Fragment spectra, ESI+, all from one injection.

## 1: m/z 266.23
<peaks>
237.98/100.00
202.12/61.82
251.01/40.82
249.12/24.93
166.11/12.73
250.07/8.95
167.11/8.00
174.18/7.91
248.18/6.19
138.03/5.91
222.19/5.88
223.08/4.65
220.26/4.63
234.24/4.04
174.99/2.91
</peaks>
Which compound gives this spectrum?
Best ion formula, uncertain: C13H32NO4+. This spectrum alone may not be enough to confirm it. It comes off at 24.6 min. Collision energy 35.

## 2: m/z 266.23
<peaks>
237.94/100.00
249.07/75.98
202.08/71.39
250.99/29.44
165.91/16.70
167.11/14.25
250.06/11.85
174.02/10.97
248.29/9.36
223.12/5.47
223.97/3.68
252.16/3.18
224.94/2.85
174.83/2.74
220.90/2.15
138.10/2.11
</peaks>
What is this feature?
Best ion formula, uncertain: C13H32NO4+. This spectrum alone may not be enough to confirm it. It comes off at 24.7 min. Collision energy 35.

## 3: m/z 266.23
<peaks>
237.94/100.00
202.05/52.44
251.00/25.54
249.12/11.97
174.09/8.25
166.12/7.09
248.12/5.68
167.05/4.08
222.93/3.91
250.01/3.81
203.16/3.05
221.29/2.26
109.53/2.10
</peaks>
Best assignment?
Best ion formula, uncertain: C13H32NO4+. This spectrum alone may not be enough to confirm it. It comes off at 24.8 min. Collision energy 35.

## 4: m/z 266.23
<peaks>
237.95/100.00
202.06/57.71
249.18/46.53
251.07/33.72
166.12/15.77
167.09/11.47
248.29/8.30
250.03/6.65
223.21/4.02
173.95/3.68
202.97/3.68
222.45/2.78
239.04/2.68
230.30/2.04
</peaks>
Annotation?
Best ion formula, uncertain: C13H32NO4+. This spectrum alone may not be enough to confirm it. It comes off at 24.9 min. Collision energy 35.

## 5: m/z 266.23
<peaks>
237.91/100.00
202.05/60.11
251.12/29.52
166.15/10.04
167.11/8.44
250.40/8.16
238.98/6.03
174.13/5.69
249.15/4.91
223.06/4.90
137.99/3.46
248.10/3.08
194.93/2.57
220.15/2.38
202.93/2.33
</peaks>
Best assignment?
Best ion formula, uncertain: C13H32NO4+. This spectrum alone may not be enough to confirm it. It comes off at 24.9 min. Collision energy 35.

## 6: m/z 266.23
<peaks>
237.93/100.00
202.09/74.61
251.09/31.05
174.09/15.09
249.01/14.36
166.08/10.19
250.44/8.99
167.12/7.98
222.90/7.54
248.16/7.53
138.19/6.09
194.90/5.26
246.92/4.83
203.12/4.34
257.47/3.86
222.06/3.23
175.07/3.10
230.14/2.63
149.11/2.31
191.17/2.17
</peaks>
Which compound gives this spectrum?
Best ion formula, uncertain: C13H32NO4+. This spectrum alone may not be enough to confirm it. It comes off at 25.0 min. Collision energy 35.

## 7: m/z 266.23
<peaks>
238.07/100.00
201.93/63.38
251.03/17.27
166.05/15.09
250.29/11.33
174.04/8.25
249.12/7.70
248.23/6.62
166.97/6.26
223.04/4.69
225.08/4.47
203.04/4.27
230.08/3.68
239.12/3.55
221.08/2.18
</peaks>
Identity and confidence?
Best ion formula, uncertain: C13H32NO4+. This spectrum alone may not be enough to confirm it. It comes off at 25.4 min. Collision energy 35.

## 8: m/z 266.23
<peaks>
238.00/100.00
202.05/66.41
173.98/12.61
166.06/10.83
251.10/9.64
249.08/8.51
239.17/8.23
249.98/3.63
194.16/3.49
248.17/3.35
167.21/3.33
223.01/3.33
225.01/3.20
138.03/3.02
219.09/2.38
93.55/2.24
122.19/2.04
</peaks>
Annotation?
Best ion formula, uncertain: C13H32NO4+. This spectrum alone may not be enough to confirm it. It comes off at 25.7 min. Collision energy 35.

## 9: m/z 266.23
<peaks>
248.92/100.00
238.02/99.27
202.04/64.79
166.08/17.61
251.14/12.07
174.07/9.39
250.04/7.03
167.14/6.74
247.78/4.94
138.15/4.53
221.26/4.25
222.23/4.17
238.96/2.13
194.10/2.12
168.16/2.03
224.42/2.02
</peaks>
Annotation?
Best ion formula, uncertain: C13H32NO4+. This spectrum alone may not be enough to confirm it. It comes off at 25.8 min. Collision energy 35.

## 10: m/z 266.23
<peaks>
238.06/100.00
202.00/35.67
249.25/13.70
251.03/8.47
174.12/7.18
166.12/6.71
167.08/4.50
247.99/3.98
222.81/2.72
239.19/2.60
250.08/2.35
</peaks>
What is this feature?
Best ion formula, uncertain: C13H32NO4+. This spectrum alone may not be enough to confirm it. It comes off at 25.9 min. Collision energy 35.

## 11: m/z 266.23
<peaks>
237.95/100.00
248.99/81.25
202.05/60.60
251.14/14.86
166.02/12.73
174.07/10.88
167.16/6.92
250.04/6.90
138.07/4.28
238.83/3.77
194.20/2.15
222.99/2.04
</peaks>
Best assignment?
Best ion formula, uncertain: C13H32NO4+. This spectrum alone may not be enough to confirm it. It comes off at 25.9 min. Collision energy 35.

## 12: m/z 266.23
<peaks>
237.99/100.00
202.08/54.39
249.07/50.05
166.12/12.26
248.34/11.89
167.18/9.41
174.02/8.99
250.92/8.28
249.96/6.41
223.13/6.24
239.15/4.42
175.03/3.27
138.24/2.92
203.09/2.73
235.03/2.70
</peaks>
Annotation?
Best ion formula, uncertain: C13H32NO4+. This spectrum alone may not be enough to confirm it. It comes off at 26.0 min. Collision energy 35.

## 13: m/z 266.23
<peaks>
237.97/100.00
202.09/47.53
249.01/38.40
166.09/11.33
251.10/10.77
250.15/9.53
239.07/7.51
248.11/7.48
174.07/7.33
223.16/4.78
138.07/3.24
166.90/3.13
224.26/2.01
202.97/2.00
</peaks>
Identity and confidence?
Best ion formula, uncertain: C13H32NO4+. This spectrum alone may not be enough to confirm it. It comes off at 26.1 min. Collision energy 35.

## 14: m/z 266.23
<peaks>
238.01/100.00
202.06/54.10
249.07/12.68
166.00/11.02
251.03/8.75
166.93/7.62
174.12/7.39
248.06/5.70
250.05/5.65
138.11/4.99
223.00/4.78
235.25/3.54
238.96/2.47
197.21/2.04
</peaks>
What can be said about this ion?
Best ion formula, uncertain: C13H32NO4+. This spectrum alone may not be enough to confirm it. It comes off at 26.3 min. Collision energy 35.

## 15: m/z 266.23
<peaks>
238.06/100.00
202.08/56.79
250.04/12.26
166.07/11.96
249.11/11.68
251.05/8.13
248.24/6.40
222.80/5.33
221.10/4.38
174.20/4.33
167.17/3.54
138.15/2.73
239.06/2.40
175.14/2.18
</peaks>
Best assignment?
Best ion formula, uncertain: C13H32NO4+. This spectrum alone may not be enough to confirm it. It comes off at 26.4 min. Collision energy 35.

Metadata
Species named by the depositors: Brassica oleracea var. capitata
Mass spectrometer: LTQ-FT (Thermo Fisher Scientific)
Run details: cultivar: Satsukiou; organism: Brassica oleracea var. capitata; tissue: leaf
Data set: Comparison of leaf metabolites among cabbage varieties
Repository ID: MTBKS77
